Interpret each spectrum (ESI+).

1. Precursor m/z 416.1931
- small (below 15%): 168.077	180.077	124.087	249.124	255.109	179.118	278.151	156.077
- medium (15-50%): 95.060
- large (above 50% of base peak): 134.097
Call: Tentative composition C20H26N5O5+. Likely class: Carboxylic acids and derivatives. Estimated probability 0.73. Eluted at 68 s.
Peaks: m/z 95.060 C5H7N2+; m/z 124.087 C6H10N3+; m/z 134.097 C9H12N+; m/z 168.077 C7H10N3O2+; m/z 179.118 C10H15N2O+; m/z 180.077 C8H10N3O2+; m/z 249.124 C13H17N2O3+ loss of C7H9N3O2; m/z 255.109 C10H15N4O4+ loss of C10H11NO; m/z 278.151 C14H20N3O3+ loss of C6H6N2O2

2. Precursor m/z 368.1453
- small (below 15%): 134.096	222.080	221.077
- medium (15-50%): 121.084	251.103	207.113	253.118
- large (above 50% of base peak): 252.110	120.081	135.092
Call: C16H22N3O7+; most likely C16H21N3O7 as [M+H]+. No structure assigned. This scan alone may not settle the call. Estimated probability 0.92. Eluted at 76 s.
Peaks: m/z 120.081 C8H10N+; m/z 134.096 C9H12N+; m/z 135.092 C8H11N2+; m/z 207.113 C11H15N2O2+ loss of C5H7NO5; m/z 221.077 C7H13N2O6+ loss of C9H9NO; m/z 251.103 C12H15N2O4+ loss of C4H7NO3; m/z 252.110 C12H16N2O4+•; m/z 253.118 C12H17N2O4+ loss of C4H5NO3
Candidates for C16H21N3O7 [M+H]+, with the chance of each: Phe-Ser-Asp, NC(Cc1ccccc1)C(=O)NC(CO)C(=O)NC(CC(=O)O)C(=O)O (6%); NC(Cc1ccccc1)C(=O)NC(CNC(CC(=O)O)C(=O)O)C(=O)O (in silico) (4%); none of these (90%)

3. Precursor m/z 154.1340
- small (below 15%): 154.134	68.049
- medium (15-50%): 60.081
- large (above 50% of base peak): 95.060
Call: Tentatively 2-(1H-imidazol-5-yl)ethyl-trimethylazanium, C[N+](C)(C)CCc1cnc[nH]1 (C8H16N3, [M]+). Estimated probability 0.64. Eluted at 45 s.
Peaks: m/z 60.081 C3H10N+ loss of C5H6N2; m/z 68.049 C4H6N+ loss of C4H10N2; m/z 95.060 C5H7N2+ loss of C3H9N; m/z 154.134 C8H16N3+ (precursor)
Candidates for C8H16N3 [M]+, with the chance of each: 2-(1H-imidazol-5-yl)ethyl-trimethylazanium, C[N+](C)(C)CCc1cnc[nH]1 (64%); none of these (36%)

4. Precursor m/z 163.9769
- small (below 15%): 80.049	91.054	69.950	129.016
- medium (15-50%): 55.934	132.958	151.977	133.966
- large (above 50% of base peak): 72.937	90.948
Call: Reads as inorganic or metal-containing ion. Estimated probability 0.80. Eluted at 58 s.

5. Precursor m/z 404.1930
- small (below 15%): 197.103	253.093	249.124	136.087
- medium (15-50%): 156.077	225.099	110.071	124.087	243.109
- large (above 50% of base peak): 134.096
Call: [M+H]+ of C19H25N5O5; a weak lead is CNC(Cc1ccccc1)C(=O)NC(CNC(Cc1c[nH]cn1)C(=O)O)C(=O)O or something close to it. Likely class: Carboxylic acids and derivatives. Estimated probability 0.68. Eluted at 67 s.
Peaks: m/z 110.071 C5H8N3+; m/z 124.087 C6H10N3+; m/z 134.096 C9H12N+; m/z 136.087 C7H10N3+; m/z 156.077 C6H10N3O2+; m/z 197.103 C8H13N4O2+; m/z 225.099 C9H13N4O3+ loss of C10H13NO2; m/z 243.109 C9H15N4O4+ loss of C10H11NO; m/z 249.124 C13H17N2O3+ loss of C6H9N3O2; m/z 253.093 C10H13N4O4+ loss of C9H13NO
Candidates for C19H25N5O5 [M+H]+, with the chance of each: CNC(Cc1ccccc1)C(=O)NC(CNC(Cc1c[nH]cn1)C(=O)O)C(=O)O (68%); none of these (32%)

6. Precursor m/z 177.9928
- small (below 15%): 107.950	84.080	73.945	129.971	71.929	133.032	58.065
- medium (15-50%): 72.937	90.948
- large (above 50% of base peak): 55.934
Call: Reads as inorganic or metal-containing ion. Estimated probability 0.80. Eluted at 59 s.

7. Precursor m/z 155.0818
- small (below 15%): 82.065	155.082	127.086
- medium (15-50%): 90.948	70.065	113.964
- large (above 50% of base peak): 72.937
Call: Tentative composition C7H11N2O2+. Some main peaks are unassigned, so the spectrum may be mixed. Eluted at 34 s.

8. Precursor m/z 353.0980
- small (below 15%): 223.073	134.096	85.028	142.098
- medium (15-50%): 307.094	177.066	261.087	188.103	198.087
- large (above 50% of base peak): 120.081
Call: Tentative composition C15H17N2O8+. This scan alone may not settle the call. Estimated probability 0.88. Eluted at 77 s.
Peaks: m/z 85.028 C4H5O2+; m/z 120.081 C8H10N+; m/z 134.096 C9H12N+; m/z 177.066 C9H9N2O2+ loss of C6H8O6; m/z 261.087 C13H13N2O4+ loss of C2H4O4

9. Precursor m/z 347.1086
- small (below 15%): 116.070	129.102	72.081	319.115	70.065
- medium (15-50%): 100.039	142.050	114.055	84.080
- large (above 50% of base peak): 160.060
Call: Tentative composition C13H19N2O9+. Estimated probability 0.56. Eluted at 73 s.
Peaks: m/z 70.065 C4H8N+; m/z 72.081 C4H10N+; m/z 84.080 C5H10N+; m/z 100.039 C4H6NO2+; m/z 114.055 C5H8NO2+; m/z 116.070 C5H10NO2+; m/z 129.102 C6H13N2O+; m/z 142.050 C6H8NO3+; m/z 160.060 C6H10NO4+ loss of C7H9NO5

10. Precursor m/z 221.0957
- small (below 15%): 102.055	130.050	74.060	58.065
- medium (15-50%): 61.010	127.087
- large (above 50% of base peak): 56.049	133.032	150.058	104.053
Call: [M+H]+ of C8H16N2O3S; probably Alanyl-methionine, CSCCC(NC(=O)C(C)N)C(=O)O or a near isomer. Likely class: Carboxylic acids and derivatives. Estimated probability 0.75. Eluted at 80 s.
Peaks: m/z 56.049 C3H6N+ loss of C5H11NO3S; m/z 58.065 C3H8N+ loss of C5H9NO3S; m/z 61.010 C2H5S+ loss of C6H12N2O3; m/z 74.060 C3H8NO+ loss of C5H9NO2S; m/z 102.055 C4H8NO2+ loss of C4H9NOS; m/z 104.053 C4H10NS+ loss of C4H7NO3; m/z 127.087 C6H11N2O+ loss of C2H6O2S; m/z 130.050 C5H8NO3+ loss of C3H9NS; m/z 133.032 C5H9O2S+ loss of C3H8N2O; m/z 150.058 C5H12NO2S+ loss of C3H5NO
Candidates for C8H16N2O3S [M+H]+, with the chance of each: Alanyl-methionine, CSCCC(NC(=O)C(C)N)C(=O)O (75%); none of these (25%)

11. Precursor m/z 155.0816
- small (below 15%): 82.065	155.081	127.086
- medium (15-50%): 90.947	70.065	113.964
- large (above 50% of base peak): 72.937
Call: Tentative composition C7H11N2O2+. Some main peaks are unassigned, so the spectrum may be mixed. Eluted at 37 s.

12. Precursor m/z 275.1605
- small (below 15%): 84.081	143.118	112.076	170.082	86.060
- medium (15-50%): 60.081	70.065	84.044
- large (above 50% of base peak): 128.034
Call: Tentative composition C12H23N2O5+. Estimated probability 0.81. Eluted at 82 s.
Peaks: m/z 60.081 C3H10N+; m/z 70.065 C4H8N+; m/z 84.044 C4H6NO+ loss of C8H17NO4; m/z 84.081 C5H10N+ loss of C7H13NO5; m/z 86.060 C4H8NO+ loss of C8H15NO4; m/z 112.076 C6H10NO+ loss of C6H13NO4; m/z 128.034 C5H6NO3+ loss of C7H17NO2; m/z 143.118 C7H15N2O+ loss of C5H8O4; m/z 170.082 C8H12NO3+ loss of C4H11NO2

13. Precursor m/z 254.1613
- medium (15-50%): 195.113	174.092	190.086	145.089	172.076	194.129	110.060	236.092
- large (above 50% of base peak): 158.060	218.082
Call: Tentative composition C11H20N5O2+. This scan alone may not settle the call. Eluted at 74 s.

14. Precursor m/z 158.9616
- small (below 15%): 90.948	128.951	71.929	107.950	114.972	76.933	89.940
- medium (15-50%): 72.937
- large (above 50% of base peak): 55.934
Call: Reads as inorganic or metal-containing ion. Estimated probability 0.80. Eluted at 33 s.

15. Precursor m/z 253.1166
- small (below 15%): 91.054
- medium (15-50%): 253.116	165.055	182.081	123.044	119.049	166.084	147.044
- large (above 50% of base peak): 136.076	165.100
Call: Tentatively N,N'-Diacetyl-lysine, CC(=O)NCCCCC(NC(C)=O)C(=O)O (C10H18N2O4, [M+Na]+). Estimated probability 0.53. Eluted at 83 s.
Peaks: m/z 91.054 C7H7+ loss of C3H11N2NaO4; m/z 119.049 C8H7O+ loss of C2H11N2NaO3; m/z 123.044 C7H7O2+ loss of C3H11N2NaO2; m/z 136.076 C8H10NO+ loss of C2H8NNaO3; m/z 147.044 C9H7O2+ loss of CH11N2NaO2; m/z 165.055 C9H9O3+ loss of CH9N2NaO; m/z 165.100 C7H14N2NaO+ loss of C3H4O3; m/z 166.084 C7H13NNaO2+ loss of C3H5NO2; m/z 182.081 C9H12NO3+ loss of CH6NNaO; m/z 253.116 C10H18N2NaO4+ (precursor)
Candidates for C10H18N2O4 [M+Na]+, with the chance of each: N,N'-Diacetyl-lysine, CC(=O)NCCCCC(NC(C)=O)C(=O)O (53%); none of these (47%)

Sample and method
Sample origin: Amycolatopsis japonicum
Acquired on: Orbitrap ID-X
Preparation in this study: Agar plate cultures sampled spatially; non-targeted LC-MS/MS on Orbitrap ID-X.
This injection: setting: agar plate
Title: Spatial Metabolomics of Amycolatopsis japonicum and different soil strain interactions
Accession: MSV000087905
